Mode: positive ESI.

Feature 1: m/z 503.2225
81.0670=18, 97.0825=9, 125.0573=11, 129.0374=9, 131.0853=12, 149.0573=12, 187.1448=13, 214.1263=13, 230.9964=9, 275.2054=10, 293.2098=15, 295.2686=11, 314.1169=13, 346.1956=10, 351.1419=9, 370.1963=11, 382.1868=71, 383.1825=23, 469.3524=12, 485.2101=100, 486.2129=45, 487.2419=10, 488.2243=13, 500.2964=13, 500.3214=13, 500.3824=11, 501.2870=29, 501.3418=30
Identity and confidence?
Losses from the precursor: H2O to 485.2101. By mass alone: 131.0853 C10H11+. tR 5.6 min.

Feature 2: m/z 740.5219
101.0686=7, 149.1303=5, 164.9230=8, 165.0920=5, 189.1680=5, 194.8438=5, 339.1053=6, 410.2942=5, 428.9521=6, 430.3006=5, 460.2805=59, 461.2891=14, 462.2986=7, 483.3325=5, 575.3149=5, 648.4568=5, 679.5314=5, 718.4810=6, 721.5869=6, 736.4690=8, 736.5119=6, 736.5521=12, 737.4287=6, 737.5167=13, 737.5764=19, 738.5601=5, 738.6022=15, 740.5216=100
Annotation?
Ion formula probably C41H75NO8P+. tR 9.8 min.

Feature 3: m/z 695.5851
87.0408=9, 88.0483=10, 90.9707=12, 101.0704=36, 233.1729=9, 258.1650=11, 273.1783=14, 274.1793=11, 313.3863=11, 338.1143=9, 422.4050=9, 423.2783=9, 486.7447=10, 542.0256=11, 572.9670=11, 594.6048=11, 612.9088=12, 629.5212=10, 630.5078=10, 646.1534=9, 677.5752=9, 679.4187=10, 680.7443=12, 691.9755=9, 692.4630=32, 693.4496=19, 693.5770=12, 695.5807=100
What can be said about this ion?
Losses from the precursor: H2O to 677.5752. By mass alone: 101.0704 C4H9N2O+. tR 10.8 min.

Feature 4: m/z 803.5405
149.0945=5, 289.1819=4, 349.1910=4, 391.3056=4 = C21H43O6+, 392.3025=6, 413.2678=100 = C26H37O4+, 414.2200=4, 414.2705=27, 427.2574=4 = C28H36NaO2+, 431.2790=9 = C26H39O5+, 579.2623=5, 803.5353=11 = C48H76NaO8+ precursor
Identity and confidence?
Ion formula probably C48H76NaO8+. tR 5.0 min.

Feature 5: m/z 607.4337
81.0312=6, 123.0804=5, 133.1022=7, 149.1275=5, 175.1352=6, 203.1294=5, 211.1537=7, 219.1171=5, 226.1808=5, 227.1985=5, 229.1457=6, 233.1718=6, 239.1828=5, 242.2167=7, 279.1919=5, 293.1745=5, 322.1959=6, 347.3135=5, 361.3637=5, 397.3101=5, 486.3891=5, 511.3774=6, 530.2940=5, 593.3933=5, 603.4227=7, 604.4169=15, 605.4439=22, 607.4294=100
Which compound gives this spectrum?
By mass alone: 149.1275 C6H17N2O2+, 123.0804 C8H11O+. tR 9.0 min.

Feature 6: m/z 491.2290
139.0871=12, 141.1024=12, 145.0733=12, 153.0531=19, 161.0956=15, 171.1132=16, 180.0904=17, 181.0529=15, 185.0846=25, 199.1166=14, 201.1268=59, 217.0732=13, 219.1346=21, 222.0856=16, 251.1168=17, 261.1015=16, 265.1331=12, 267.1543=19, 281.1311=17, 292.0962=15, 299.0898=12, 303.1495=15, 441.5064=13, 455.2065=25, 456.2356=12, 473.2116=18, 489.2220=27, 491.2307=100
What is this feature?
Losses from the precursor: 2 H2O to 455.2065. By mass alone: 141.1024 C7H13N2O+. tR 2.6 min.

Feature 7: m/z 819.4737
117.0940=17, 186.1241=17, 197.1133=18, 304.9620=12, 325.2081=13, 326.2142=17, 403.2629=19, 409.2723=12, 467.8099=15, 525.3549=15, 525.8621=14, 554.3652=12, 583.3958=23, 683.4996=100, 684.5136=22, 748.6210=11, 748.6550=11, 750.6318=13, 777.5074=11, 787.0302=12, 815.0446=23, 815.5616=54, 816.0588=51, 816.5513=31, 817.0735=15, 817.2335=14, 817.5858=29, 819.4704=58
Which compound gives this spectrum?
Ion formula probably C36H78NaO14P2+. Another ion of the same compound would help confirm this. tR 10.8 min.

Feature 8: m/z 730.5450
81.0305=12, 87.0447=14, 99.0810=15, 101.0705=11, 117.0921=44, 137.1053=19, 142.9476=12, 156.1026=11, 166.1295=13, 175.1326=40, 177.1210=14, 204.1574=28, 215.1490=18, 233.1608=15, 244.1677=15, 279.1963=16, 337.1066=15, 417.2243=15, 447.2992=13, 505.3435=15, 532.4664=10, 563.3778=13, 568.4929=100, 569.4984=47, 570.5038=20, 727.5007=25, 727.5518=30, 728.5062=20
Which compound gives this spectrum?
Losses from the precursor: C6H10O5 to 568.4929. By mass alone: 101.0705 C4H9N2O+. tR 8.5 min.

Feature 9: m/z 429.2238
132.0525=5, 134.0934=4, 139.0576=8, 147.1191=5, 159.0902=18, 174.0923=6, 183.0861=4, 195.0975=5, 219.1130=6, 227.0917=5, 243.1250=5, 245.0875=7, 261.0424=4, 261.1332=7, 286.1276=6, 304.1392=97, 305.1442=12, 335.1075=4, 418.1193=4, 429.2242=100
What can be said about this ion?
Unassigned. tR 3.0 min.

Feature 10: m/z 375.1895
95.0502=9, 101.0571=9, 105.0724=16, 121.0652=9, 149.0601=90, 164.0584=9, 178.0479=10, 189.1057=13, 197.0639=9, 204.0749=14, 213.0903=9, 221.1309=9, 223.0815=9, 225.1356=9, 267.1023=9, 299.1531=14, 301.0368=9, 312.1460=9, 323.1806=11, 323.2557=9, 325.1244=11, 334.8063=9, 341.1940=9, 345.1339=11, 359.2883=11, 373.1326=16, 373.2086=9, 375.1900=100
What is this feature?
Ion formula probably C18H28N2NaO5+. Another ion of the same compound would help confirm this. tR 3.4 min.

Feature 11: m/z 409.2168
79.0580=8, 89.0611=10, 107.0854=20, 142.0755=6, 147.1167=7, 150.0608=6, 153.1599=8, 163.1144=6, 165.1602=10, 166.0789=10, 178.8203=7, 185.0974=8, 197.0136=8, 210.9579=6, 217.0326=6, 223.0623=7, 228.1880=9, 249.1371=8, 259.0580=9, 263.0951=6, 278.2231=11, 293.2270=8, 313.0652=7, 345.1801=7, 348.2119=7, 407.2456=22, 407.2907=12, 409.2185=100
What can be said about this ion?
By mass alone: 147.1167 C11H15+, 107.0854 C8H11+. tR 5.1 min.

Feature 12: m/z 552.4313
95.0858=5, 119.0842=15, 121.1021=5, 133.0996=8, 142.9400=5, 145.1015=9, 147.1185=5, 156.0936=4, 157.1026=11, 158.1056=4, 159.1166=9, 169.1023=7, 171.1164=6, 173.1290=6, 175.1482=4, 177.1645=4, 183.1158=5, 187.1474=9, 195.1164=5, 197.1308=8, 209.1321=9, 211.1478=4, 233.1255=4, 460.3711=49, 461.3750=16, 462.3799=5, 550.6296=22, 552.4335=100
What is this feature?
By mass alone: 171.1164 C13H15+, 159.1166 C12H15+, 145.1015 C11H13+, 95.0858 C7H11+. tR 9.7 min.

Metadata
Source: Homo sapiens
Mass spectrometer: maXis
Run details: material: feces
Title: Danone fermentation study
Accession: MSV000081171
